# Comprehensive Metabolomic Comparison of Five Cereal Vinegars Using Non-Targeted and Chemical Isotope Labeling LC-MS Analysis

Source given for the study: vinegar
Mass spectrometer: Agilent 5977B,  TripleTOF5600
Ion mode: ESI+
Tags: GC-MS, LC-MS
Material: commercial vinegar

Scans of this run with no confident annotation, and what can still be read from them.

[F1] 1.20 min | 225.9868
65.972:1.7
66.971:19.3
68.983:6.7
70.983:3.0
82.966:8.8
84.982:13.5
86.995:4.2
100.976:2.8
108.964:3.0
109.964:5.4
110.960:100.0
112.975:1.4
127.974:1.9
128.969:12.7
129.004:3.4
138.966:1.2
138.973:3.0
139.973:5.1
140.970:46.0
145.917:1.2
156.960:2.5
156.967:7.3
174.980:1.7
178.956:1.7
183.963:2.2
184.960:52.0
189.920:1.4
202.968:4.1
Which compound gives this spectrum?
Reads as inorganic or metal-containing ion. Confidence 0.80.

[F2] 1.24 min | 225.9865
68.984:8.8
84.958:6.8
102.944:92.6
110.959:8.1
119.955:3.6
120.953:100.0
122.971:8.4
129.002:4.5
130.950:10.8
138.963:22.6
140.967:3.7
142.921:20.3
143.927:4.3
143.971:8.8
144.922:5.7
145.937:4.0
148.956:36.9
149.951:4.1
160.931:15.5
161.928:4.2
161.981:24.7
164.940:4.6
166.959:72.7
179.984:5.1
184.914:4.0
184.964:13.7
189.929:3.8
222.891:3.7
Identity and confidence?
Reads as inorganic or metal-containing ion. Confidence 0.80.

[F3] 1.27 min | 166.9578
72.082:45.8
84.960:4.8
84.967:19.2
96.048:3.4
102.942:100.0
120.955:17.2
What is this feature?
Reads as inorganic or metal-containing ion. Confidence 0.80.
